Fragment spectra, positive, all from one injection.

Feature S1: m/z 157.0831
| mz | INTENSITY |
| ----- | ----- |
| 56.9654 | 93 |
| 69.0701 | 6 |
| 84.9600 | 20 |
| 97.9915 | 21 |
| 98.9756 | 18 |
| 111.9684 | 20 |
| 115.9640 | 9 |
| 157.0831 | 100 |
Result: Tentative composition C6H14NaO3+. A better scan would help confirm this. Much of the strong signal is not assigned to this ion. RT = 1.2 min

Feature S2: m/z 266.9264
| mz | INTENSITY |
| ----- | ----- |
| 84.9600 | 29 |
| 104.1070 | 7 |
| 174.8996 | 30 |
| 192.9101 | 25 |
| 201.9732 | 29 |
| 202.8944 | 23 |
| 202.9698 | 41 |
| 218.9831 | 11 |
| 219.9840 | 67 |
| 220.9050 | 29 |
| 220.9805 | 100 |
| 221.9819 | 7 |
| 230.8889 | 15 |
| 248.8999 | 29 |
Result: Reads as inorganic or metal-containing ion. Confidence 0.80. RT = 1.2 min

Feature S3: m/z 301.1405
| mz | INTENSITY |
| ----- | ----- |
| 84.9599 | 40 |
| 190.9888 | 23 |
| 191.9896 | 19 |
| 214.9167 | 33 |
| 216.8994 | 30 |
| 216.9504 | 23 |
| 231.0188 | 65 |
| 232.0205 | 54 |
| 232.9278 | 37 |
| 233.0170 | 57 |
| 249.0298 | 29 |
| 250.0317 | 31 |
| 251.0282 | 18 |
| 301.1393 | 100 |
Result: Formula: undetermined. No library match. RT = 1.2 min

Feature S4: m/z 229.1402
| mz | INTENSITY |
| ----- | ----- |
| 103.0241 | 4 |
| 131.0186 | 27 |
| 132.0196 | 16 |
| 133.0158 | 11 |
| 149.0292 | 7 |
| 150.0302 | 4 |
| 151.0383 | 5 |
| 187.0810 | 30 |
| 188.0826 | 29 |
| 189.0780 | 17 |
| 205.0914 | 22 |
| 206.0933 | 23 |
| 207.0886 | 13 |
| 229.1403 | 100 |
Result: Tentative composition C10H22NaO4+. Another ion of the same compound would help confirm this. Much of the strong signal is not assigned to this ion. RT = 1.2 min

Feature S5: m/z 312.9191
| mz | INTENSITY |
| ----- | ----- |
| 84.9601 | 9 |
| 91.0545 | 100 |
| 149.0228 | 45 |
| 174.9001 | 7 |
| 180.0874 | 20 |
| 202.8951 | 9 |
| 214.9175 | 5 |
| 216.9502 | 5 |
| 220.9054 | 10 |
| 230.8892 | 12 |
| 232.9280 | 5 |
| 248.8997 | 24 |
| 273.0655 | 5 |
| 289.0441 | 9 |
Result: Reads as inorganic or metal-containing ion. Confidence 0.80. RT = 1.2 min

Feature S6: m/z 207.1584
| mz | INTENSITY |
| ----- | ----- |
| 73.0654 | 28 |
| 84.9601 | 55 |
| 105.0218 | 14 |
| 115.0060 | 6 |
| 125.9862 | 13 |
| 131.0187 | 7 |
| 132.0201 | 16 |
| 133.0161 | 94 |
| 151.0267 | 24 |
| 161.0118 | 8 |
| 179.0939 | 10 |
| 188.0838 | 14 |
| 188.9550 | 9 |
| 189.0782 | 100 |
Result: Ion formula C10H23O4+; adduct and structure open. A better scan would help confirm this. Much of the strong signal is not assigned to this ion. RT = 1.2 min

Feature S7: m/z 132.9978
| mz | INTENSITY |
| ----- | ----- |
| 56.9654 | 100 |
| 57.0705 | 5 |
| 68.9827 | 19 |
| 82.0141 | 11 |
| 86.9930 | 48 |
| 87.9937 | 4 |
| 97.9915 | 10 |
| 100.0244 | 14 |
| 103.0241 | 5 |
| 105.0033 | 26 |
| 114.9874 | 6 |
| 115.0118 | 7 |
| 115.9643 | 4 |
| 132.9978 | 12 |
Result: Likely magnesium adduct ion: MgC2H5O5+. Confidence 0.71. RT = 1.2 min

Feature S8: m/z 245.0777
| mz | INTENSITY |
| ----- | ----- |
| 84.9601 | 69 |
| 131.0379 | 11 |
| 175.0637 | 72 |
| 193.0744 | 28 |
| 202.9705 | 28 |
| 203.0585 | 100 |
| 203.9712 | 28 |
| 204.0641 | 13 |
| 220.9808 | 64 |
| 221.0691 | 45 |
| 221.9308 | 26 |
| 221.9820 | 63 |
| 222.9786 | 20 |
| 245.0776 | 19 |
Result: Tentative composition C12H14NaO4+. Another ion of the same compound would help confirm this. Much of the strong signal is not assigned to this ion. RT = 1.2 min

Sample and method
Listed for the study as a whole: Bacteria, Fungi
Acquired on: Q Exactive Plus
Setting: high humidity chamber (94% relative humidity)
Material: building material coupon swab
Study: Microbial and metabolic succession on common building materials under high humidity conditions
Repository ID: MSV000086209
